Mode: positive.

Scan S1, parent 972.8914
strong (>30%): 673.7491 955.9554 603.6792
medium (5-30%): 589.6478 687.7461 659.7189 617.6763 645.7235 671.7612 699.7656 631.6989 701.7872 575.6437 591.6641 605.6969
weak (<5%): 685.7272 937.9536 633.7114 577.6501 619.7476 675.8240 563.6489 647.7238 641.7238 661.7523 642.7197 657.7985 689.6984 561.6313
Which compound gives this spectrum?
Tentative composition C62H118NO6+. RT = 4374 s

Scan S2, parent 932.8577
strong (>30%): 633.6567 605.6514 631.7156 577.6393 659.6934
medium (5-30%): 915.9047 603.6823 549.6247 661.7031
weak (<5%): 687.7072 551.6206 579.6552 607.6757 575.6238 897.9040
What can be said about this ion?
Tentative composition C59H114NO6+. This scan alone may not settle the call. RT = 4355 s

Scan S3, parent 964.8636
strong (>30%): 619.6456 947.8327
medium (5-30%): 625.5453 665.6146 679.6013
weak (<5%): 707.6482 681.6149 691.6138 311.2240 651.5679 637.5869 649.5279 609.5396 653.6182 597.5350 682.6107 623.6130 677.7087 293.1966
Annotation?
Tentative composition C63H114NO5+. This scan alone may not settle the call. RT = 4364 s

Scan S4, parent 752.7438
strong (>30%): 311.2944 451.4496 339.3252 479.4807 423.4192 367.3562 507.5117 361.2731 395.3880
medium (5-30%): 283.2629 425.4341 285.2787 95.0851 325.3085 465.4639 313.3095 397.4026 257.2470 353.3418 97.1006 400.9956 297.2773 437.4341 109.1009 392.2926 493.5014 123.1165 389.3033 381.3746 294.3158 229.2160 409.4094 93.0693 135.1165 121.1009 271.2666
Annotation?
Tentative composition C48H98NO4+. Confidence 0.70. RT = 4354 s

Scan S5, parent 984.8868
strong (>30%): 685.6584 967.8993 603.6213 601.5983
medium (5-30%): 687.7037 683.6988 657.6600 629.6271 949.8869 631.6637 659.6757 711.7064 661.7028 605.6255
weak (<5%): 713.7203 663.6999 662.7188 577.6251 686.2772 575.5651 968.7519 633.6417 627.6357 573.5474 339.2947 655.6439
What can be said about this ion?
Tentative composition C63H118NO6+. This scan alone may not settle the call. RT = 4362 s

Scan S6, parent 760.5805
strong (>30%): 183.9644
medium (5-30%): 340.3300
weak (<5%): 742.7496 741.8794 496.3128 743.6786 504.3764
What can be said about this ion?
Likely the lipid PC 34:1 (C42H82NO8P, [M+H]+). This scan alone may not settle the call. Confidence 0.73. RT = 4369 s

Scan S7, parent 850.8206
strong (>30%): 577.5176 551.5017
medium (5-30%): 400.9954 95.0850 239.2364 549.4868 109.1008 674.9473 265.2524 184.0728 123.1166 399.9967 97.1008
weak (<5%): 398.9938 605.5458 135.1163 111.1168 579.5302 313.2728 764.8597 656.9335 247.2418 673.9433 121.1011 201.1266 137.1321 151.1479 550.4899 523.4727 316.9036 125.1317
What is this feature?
Tentative composition C54H108NO5+. This scan alone may not settle the call. Some main peaks are unassigned, so the spectrum may be mixed. RT = 4360 s

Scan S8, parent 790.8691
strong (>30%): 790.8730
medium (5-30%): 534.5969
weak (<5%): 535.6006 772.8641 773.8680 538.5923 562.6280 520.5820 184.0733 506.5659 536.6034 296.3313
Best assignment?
[M+H]+ of C54H111NO; a weak lead is N,N-dioctadecyloctadecan-1-amine oxide, CCCCCCCCCCCCCCCCCC[N+]([O-])(CCCCCCCCCCCCCCCCCC)CCCCCCCCCCCCCCCCCC or something close to it. Confidence 0.60. RT = 4356 s.
Structure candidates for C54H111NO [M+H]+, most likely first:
  60% N,N-dioctadecyloctadecan-1-amine oxide, CCCCCCCCCCCCCCCCCC[N+]([O-])(CCCCCCCCCCCCCCCCCC)CCCCCCCCCCCCCCCCCC
  40% other

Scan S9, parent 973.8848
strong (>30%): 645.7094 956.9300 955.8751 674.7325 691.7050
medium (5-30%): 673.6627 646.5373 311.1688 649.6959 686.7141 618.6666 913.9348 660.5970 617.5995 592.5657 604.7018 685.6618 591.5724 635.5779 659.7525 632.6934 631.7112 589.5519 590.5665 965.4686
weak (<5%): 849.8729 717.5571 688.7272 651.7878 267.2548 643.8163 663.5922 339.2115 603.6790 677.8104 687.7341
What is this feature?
Tentative composition C61H117N2O6+. This ion alone may not settle the call. RT = 4361 s

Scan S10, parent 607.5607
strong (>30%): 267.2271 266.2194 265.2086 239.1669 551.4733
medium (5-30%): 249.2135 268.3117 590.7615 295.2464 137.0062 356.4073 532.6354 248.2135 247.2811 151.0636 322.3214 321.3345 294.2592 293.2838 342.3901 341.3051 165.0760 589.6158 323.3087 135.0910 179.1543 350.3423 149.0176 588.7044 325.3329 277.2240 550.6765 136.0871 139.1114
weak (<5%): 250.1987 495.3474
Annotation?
Composition C39H75O4+; not identified further. This scan alone may not settle the call. RT = 4358 s

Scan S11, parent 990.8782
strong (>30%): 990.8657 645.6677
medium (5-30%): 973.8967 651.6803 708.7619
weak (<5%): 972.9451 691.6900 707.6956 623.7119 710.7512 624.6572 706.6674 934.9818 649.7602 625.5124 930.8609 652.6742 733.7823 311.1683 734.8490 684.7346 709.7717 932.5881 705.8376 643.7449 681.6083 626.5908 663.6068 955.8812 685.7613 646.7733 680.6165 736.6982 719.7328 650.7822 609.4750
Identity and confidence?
Tentative composition C65H116NO5+. This scan alone may not settle the call. RT = 4366 s

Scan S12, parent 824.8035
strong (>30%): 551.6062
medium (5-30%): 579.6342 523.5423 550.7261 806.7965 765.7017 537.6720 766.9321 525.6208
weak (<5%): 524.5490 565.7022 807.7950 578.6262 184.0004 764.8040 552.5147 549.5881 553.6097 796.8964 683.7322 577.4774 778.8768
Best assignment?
Tentative composition C52H106NO5+. This scan alone may not settle the call. Some main peaks are unassigned, so the spectrum may be mixed. RT = 4367 s

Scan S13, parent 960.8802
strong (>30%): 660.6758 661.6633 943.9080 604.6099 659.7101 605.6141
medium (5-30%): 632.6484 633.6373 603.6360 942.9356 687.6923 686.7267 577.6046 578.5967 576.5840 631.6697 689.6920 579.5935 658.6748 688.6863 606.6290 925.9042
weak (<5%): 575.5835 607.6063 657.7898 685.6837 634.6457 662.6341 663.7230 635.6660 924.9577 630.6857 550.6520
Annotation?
Tentative composition C61H116NO6+. What was isolated is the M+2 isotope of that ion. RT = 4356 s

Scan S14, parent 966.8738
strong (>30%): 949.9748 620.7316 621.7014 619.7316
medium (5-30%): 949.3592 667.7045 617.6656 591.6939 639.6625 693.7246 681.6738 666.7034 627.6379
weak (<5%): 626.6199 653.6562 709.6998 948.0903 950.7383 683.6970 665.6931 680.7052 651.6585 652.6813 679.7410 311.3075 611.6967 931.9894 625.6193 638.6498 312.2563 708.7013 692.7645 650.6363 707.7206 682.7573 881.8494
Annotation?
Tentative composition C63H114NO5+. What was isolated is the M+2 isotope of that ion. RT = 4368 s

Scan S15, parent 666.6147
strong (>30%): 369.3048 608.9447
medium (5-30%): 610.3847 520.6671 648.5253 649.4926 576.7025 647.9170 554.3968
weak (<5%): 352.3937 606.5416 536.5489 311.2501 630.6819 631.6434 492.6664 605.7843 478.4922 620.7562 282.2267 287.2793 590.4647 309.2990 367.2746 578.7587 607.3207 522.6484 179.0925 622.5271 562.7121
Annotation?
Tentative composition C45H80NO2+. This scan alone may not settle the call. RT = 4361 s

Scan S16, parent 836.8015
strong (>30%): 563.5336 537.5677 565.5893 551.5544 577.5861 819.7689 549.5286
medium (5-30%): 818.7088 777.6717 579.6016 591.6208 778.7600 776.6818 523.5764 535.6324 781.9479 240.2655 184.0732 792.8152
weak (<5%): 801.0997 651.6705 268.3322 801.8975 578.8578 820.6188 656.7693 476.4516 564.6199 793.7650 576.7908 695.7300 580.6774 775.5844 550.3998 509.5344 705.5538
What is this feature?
Tentative composition C53H106NO5+. RT = 4373 s

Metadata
Species: Homo sapiens
MS platform: LTQ Orbitrap Velos
Sample: time: 18 hours; method: lipidomics, positive mode; material: Calu-3 2B4 cells; treatment: MERS-CoV delta16 mutant infection
Study: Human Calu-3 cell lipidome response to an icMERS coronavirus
